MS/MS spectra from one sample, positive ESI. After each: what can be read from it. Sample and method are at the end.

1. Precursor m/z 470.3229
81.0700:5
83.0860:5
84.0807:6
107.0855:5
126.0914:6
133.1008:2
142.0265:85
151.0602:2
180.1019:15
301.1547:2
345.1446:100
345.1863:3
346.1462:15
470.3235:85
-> Fragments with one fitting formula: 126.0914 C7H12NO+, 84.0807 C5H10N+. Retention time: 4.0 min.

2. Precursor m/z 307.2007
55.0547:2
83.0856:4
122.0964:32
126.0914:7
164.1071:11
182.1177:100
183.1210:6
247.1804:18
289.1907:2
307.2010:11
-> Ion formula probably C17H27N2O3+. Retention time: 4.1 min.
Annotated peaks: m/z 307.2010 C17H27N2O3+ (precursor); m/z 247.1804 C15H23N2O+ loss of C2H4O2; m/z 182.1177 C10H16NO2+ loss of C7H11NO; m/z 164.1071 C10H14NO+ loss of C7H13NO2; m/z 126.0914 C7H12NO+ loss of C10H15NO2; m/z 122.0964 C8H12N+ loss of C9H15NO3; m/z 83.0856 C6H11+

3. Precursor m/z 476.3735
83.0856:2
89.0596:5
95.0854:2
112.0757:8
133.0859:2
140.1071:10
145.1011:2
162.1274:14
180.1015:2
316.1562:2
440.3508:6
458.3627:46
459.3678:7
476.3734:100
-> The ion is C29H50NO4+. Class: Steroids and steroid derivatives. This scan alone may not settle the call. Retention time: 4.2 min.
Annotated peaks: m/z 476.3734 C29H50NO4+ (precursor); m/z 458.3627 C29H48NO3+ loss of H2O; m/z 440.3508 C29H46NO2+ loss of 2 H2O; m/z 180.1015 C10H14NO2+; m/z 162.1274 C11H16N+; m/z 145.1011 C11H13+; m/z 140.1071 C8H14NO+; m/z 112.0757 C6H10NO+; m/z 83.0856 C6H11+

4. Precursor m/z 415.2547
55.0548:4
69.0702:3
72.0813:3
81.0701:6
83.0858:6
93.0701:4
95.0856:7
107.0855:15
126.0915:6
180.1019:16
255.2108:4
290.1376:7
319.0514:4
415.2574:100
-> Fragments with one fitting formula: 126.0915 C7H12NO+, 107.0855 C8H11+, 95.0856 C7H11+, 93.0701 C7H9+, 83.0858 C6H11+, 81.0701 C6H9+, 72.0813 C4H10N+, 69.0702 C5H9+, 55.0548 C4H7+. Ranked ion formulas (unconfirmed): C19H35N4O6+ (81% of fragment height). Retention time: 4.2 min.

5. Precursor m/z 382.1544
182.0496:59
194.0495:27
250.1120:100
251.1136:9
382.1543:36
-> Likely CSc1nc(NCC=C(C)C)c2ncn(C3OC(CO)C(O)C3O)c2n1 (C16H23N5O4S, [M+H]+). Class: Purine nucleosides. Retention time: 4.3 min.
Annotated peaks: m/z 382.1543 C16H24N5O4S+ (precursor); m/z 250.1120 C11H16N5S+ (piece *n1cnc2c(NCC=C(C)C)nc(SC)nc21); m/z 194.0495 C7H8N5S+ loss of C9H16O4; m/z 182.0496 C6H8N5S+
Ranked candidates for C16H23N5O4S [M+H]+: CSc1nc(NCC=C(C)C)c2ncn(C3OC(CO)C(O)C3O)c2n1: 77%; something else: 23%

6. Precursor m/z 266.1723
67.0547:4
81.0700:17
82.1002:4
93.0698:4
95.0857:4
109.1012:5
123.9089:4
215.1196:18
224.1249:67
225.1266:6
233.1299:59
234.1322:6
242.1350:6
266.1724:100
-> Precursor loses C3H6 to 224.1249. Fragments with one fitting formula: 109.1012 C8H13+, 95.0857 C7H11+, 81.0700 C6H9+, 67.0547 C5H7+. Retention time: 4.4 min.

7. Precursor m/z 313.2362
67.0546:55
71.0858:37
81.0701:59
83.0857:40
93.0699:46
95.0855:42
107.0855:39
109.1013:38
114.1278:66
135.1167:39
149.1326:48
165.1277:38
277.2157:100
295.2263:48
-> Likely formula C18H32O4 ([M+H]+, ion C18H33O4+). Retention time: 4.4 min.
Annotated peaks: m/z 295.2263 C18H31O3+ loss of H2O; m/z 277.2157 C18H29O2+ loss of 2 H2O; m/z 165.1277 C11H17O+ loss of C7H16O3; m/z 149.1326 C11H17+ loss of C7H16O4; m/z 135.1167 C10H15+ loss of C8H18O4; m/z 109.1013 C8H13+; m/z 107.0855 C8H11+; m/z 95.0855 C7H11+; m/z 93.0699 C7H9+; m/z 83.0857 C6H11+; m/z 81.0701 C6H9+; m/z 71.0858 C5H11+; m/z 67.0546 C5H7+

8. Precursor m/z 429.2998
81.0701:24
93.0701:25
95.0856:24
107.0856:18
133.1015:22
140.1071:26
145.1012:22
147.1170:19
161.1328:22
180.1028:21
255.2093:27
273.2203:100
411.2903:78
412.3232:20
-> Precursor loses H2O to 411.2903. Fragments with one fitting formula: 161.1328 C12H17+, 147.1170 C11H15+, 145.1012 C11H13+, 140.1071 C8H14NO+, 133.1015 C10H13+, 107.0856 C8H11+, 95.0856 C7H11+, 93.0701 C7H9+, 81.0701 C6H9+. Retention time: 4.7 min.

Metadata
Species: Homo sapiens
MS platform: Q Exactive
Study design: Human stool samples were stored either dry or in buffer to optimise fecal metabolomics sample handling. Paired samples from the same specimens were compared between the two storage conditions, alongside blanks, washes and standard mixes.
Run details: method: C18 RP UHPLC positive, Q Exactive; treatment: stored dry (no buffer); material: stool
Study: Neurogerm Core buffer-stored samples.
Keywords: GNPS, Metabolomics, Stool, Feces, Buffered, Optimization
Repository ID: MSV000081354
